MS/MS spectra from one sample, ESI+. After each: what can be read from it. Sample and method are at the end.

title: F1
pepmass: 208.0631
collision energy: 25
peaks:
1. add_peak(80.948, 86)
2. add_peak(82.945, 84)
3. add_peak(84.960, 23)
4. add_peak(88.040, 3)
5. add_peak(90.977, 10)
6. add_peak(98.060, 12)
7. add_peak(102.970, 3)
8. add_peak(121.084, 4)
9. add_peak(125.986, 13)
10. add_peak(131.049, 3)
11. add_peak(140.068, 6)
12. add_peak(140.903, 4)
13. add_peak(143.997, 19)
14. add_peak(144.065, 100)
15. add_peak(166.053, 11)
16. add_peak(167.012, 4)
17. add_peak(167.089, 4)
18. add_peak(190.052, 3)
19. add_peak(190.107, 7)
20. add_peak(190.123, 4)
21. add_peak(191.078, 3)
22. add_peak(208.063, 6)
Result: Tentative composition C7H14NO4S+. Eluted at 0.8 min.

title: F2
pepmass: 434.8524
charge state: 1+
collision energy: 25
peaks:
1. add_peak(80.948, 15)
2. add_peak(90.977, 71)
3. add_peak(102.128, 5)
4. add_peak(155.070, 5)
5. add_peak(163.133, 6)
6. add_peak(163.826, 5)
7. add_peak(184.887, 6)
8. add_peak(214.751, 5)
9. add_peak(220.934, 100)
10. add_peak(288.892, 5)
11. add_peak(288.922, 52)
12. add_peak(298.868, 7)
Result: By mass alone: 163.133 C8H19O3+, 102.128 C6H16N+. No confident formula. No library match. Eluted at 0.1 min.

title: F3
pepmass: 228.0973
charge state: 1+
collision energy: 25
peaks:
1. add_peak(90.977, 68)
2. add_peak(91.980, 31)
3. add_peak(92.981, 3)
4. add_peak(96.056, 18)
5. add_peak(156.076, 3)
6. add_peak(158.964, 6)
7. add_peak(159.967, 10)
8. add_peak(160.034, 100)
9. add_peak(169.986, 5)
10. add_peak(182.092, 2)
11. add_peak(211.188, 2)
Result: Tentative composition C9H14N3O4+. The call may need more than this one scan. Eluted at 0.8 min.

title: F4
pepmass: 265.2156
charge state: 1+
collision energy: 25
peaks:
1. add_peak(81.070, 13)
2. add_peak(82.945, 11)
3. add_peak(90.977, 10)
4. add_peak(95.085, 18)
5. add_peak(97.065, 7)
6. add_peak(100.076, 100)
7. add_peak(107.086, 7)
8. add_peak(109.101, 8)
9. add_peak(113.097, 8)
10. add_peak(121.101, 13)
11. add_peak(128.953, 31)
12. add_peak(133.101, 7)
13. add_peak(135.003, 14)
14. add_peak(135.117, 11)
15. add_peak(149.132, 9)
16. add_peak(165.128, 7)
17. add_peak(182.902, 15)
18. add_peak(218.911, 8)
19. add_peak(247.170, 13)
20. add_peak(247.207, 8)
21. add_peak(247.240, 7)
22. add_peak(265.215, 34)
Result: Tentative composition C17H29O2+. Some main peaks are unassigned, so the spectrum may be mixed. The spectrum may be mixed. Eluted at 0.6 min.

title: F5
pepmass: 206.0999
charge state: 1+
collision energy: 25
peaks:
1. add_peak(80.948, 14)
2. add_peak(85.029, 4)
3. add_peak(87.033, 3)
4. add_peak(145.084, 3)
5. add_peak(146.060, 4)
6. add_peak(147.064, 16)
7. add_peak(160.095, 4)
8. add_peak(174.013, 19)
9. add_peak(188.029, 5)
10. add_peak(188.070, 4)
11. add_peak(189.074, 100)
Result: Ion formula C11H13N2O2+; adduct and structure open. What was isolated is the M+1 isotope of that ion. The spectrum may be mixed. Eluted at 0.8 min.

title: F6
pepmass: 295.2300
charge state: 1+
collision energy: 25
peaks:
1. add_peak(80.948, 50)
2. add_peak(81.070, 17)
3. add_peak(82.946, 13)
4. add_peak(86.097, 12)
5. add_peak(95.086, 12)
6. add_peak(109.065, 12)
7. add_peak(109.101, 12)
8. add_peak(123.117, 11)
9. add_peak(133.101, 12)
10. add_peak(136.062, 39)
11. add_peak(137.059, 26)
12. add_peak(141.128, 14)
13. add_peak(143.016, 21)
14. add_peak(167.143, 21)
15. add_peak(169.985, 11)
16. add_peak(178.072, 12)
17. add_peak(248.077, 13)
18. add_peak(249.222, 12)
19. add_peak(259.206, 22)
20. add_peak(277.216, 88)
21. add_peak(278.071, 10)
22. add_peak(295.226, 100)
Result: By mass alone: 95.086 C7H11+, 86.097 C5H12N+, 81.070 C6H9+. No confident formula. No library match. Eluted at 0.8 min.

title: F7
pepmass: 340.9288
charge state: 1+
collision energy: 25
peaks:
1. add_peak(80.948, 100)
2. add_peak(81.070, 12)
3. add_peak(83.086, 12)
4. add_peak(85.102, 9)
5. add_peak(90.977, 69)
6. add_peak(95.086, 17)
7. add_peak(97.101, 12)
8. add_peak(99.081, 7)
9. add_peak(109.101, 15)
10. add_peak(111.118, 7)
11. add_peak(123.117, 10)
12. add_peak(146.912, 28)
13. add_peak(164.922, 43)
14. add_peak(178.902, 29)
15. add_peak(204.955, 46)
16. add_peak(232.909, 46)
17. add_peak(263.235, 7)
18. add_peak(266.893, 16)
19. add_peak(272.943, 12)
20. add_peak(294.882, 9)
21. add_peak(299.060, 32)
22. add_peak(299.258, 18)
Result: By mass alone: 123.117 C9H15+, 109.101 C8H13+, 99.081 C6H11O+, 97.101 C7H13+, 95.086 C7H11+, 85.102 C6H13+, 83.086 C6H11+, 81.070 C6H9+. No confident formula. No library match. The spectrum may be mixed. Eluted at 0.5 min.

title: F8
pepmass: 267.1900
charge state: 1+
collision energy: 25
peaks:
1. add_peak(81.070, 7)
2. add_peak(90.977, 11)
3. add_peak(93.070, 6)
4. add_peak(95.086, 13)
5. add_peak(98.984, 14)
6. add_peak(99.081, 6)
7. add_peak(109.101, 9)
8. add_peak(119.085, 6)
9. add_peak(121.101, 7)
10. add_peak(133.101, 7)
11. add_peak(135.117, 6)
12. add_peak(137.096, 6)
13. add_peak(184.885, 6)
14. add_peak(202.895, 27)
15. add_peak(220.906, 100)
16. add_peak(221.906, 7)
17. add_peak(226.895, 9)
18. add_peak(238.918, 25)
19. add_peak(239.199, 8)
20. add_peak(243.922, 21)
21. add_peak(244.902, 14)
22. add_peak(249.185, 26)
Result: By mass alone: 135.117 C10H15+, 133.101 C10H13+, 121.101 C9H13+, 119.085 C9H11+, 109.101 C8H13+, 95.086 C7H11+, 93.070 C7H9+, 81.070 C6H9+. No confident formula. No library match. Eluted at 0.6 min.

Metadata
Source: Homo sapiens
Instrument: ABI Sciex 6600 TripleTOF
Study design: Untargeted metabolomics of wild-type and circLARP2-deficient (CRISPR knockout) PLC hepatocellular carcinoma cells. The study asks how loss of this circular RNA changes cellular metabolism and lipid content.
Genotype: circLARP2 knockout
Strain: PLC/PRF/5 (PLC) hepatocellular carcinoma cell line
Material: Cultured cells
This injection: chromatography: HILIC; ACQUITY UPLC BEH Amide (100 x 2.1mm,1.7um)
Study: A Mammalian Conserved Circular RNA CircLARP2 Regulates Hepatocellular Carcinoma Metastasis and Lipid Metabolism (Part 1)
